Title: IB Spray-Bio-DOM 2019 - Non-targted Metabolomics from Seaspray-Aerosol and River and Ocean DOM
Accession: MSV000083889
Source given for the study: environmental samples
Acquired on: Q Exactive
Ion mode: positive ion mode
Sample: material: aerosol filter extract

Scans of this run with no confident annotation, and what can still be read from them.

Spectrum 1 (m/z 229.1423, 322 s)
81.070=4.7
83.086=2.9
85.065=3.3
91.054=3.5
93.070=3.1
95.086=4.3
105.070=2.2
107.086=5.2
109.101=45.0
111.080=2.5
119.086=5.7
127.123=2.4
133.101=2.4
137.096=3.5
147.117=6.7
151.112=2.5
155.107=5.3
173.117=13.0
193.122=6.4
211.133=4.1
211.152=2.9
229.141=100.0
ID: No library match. Formula: undetermined. By mass alone: 173.117 C9H17O3+, 155.107 C9H15O2+, 109.101 C8H13+.

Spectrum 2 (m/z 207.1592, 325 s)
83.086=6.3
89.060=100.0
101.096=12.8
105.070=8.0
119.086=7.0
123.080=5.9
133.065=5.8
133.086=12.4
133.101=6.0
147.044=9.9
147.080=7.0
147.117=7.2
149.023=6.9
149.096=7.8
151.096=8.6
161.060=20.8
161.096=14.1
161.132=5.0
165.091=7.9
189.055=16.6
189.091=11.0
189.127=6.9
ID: Tentatively Triethylene glycol monobutyl ether, CCCCOCCOCCOCCO or a related isomer (C10H22O4, [M+H]+).

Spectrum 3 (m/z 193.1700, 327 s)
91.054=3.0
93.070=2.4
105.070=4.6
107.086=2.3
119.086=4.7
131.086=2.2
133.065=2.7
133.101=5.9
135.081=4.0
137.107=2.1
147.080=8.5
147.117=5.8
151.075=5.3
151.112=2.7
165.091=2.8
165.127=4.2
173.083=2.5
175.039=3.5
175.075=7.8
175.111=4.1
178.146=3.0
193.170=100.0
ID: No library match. Formula: undetermined. Losses from the precursor: C4H8 to 137.107. By mass alone: 147.117 C11H15+, 133.101 C10H13+, 119.086 C9H11+.

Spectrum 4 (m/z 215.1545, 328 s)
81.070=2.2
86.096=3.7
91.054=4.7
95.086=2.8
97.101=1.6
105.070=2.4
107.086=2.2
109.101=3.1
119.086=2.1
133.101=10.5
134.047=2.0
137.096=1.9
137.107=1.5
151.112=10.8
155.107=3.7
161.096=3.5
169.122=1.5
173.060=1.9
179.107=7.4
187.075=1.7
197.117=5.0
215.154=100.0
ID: Tentative composition C14H19N2+. The call may need more than this one scan.

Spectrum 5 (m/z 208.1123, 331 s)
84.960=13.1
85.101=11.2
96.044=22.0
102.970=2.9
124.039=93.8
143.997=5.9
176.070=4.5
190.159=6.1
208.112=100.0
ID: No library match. Formula: undetermined. By mass alone: 85.101 C6H13+.

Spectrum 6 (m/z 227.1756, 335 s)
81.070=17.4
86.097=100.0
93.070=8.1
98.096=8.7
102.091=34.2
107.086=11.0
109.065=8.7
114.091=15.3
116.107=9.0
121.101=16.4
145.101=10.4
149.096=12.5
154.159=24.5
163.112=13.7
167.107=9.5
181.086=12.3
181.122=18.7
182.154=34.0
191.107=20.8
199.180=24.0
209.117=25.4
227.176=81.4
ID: Tentative composition C12H23N2O2+.
Candidates, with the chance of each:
  Cyclo(L-leucyl-leucyl), CC(C)CC1NC(=O)C(CC(C)C)NC1=O as [M+H]+, p=0.10
  Leucylleucine, CC(C)CC(N)C(=O)NC(CC(C)C)C(=O)O as [M+H-H2O]+, p=0.07
  Cyclo-(Leu-Ile), CCC(C)C1N=C(O)C(CC(C)C)N=C1O as [M+H]+, p=0.04
  other, p=0.79

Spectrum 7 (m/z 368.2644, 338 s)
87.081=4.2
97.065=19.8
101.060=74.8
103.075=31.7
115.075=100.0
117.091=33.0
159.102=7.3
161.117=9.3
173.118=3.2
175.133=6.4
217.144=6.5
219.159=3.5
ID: C17H38NO7+; most likely C17H34O7 as [M+NH4]+. No structure assigned.

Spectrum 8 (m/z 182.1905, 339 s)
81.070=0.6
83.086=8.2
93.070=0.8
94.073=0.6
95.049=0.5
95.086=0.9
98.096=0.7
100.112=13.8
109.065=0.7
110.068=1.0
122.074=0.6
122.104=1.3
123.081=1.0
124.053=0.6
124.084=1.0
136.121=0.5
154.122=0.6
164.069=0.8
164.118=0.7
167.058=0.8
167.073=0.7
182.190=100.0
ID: Tentative composition C12H24N+. The call may need more than this one scan.

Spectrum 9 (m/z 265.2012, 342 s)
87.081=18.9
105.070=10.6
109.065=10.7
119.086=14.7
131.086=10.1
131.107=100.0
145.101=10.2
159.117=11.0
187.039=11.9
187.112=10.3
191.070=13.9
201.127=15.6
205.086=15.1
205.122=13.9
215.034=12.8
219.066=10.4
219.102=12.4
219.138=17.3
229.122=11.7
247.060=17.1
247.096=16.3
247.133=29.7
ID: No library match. Candidate ion formulas, none certain: C13H29O5+ (30% of fragment height). By mass alone: 131.107 C7H15O2+, 87.081 C5H11O+.

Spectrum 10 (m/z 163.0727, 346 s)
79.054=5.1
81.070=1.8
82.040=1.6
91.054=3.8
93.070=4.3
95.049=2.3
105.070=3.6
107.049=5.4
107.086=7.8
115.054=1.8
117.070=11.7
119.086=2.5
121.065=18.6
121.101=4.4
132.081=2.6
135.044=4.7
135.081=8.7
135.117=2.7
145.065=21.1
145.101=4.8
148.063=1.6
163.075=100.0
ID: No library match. Formula: undetermined. By mass alone: 121.065 C8H9O+, 107.086 C8H11+, 107.049 C7H7O+.

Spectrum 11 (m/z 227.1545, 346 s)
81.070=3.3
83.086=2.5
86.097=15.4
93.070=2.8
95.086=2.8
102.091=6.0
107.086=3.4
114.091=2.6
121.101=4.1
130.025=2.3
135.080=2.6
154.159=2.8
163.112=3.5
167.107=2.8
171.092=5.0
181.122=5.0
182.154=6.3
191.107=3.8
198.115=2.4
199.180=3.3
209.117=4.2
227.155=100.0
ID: Tentative composition C15H19N2+. The call may need more than this one scan.

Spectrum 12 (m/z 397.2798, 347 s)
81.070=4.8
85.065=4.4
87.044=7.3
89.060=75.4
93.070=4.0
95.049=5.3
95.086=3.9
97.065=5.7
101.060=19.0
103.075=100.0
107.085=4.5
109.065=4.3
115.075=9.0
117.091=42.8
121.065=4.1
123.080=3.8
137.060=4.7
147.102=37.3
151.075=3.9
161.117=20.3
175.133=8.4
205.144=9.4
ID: C19H41O8+; most likely C19H40O8 as [M+H]+. No structure assigned. Likely class: Organooxygen compounds.

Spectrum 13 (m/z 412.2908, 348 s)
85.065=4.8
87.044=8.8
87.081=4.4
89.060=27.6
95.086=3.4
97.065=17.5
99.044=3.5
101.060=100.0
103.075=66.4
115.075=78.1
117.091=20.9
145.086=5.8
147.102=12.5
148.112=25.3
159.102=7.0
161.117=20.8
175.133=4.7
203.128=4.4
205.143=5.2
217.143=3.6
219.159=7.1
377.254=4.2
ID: Tentative composition C19H42NO8+.

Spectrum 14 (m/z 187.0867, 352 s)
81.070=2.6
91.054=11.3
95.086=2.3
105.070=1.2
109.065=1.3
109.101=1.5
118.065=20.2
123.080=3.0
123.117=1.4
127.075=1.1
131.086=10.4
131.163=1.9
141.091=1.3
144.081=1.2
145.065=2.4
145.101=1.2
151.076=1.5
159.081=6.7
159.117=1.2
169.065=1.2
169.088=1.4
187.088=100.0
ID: Tentative composition C11H11N2O+.

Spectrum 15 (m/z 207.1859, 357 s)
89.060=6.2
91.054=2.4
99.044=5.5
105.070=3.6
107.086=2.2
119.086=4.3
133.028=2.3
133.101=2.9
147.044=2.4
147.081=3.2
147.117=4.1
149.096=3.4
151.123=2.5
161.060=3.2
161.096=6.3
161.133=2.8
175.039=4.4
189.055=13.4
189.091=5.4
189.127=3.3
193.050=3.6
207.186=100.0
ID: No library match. Formula: undetermined. Losses from the precursor: C4H8 to 151.123. By mass alone: 147.117 C11H15+, 119.086 C9H11+, 105.070 C8H9+.

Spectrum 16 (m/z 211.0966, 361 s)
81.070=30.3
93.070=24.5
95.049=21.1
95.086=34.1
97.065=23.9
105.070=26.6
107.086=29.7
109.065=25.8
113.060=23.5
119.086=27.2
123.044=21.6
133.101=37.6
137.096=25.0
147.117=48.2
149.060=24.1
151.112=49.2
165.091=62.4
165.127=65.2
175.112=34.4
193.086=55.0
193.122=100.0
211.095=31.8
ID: Composition C11H15O4+; not identified further.

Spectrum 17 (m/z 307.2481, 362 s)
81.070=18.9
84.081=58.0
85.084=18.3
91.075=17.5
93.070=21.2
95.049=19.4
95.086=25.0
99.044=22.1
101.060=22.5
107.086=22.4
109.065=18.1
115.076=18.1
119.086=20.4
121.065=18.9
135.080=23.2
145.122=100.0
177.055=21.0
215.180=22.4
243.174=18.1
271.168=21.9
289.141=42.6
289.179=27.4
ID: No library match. Formula: undetermined. By mass alone: 145.122 C8H17O2+, 95.086 C7H11+, 84.081 C5H10N+. Commonly read as 84.081 (lysine or pipecolate immonium), though other structures fit.

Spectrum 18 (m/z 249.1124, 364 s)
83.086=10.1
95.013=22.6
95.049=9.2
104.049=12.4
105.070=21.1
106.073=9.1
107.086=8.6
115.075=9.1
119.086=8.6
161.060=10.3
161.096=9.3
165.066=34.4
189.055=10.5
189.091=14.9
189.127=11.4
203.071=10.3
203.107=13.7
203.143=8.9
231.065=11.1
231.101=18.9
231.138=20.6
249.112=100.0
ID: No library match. Formula: undetermined. Losses from the precursor: H2O to 231.101, CH2O2 to 203.107, C2H6O to 203.071, C2H4O2 to 189.091. By mass alone: 105.070 C8H9+, 104.049 C7H6N+, 95.013 C5H3O2+.

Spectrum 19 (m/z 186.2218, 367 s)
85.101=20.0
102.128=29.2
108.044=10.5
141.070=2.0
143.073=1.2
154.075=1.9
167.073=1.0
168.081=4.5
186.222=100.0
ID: Composition C12H28N+; not identified further. A better scan would help confirm this.

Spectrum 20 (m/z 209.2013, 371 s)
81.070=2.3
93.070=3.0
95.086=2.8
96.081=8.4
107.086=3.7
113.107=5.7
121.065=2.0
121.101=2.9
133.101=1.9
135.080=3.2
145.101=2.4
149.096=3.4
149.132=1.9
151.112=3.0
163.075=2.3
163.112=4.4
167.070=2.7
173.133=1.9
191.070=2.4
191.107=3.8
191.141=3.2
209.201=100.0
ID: Tentative composition C13H25N2+.

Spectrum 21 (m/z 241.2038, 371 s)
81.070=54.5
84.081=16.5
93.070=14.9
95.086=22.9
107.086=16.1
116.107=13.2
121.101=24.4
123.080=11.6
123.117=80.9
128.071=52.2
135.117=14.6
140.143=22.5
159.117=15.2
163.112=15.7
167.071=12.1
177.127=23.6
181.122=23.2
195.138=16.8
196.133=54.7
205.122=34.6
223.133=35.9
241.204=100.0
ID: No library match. Formula: undetermined. By mass alone: 140.143 C9H18N+, 116.107 C6H14NO+, 84.081 C5H10N+. Commonly read as 84.081 (lysine or pipecolate immonium), though other structures fit.

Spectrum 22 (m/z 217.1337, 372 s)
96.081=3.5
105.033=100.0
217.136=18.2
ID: C13H17N2O+; most likely C13H16N2O as [M+H]+. No structure assigned.
Candidates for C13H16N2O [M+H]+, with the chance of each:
  N-(3,4,5,6-tetrahydro-2H-azepin-7-yl)benzamide, O=C(NC1=NCCCCC1)c1ccccc1, p=0.19
  N-(1-methylpiperidin-2-ylidene)benzamide, CN1CCCCC1=NC(=O)c1ccccc1, p=0.04
  other, p=0.77
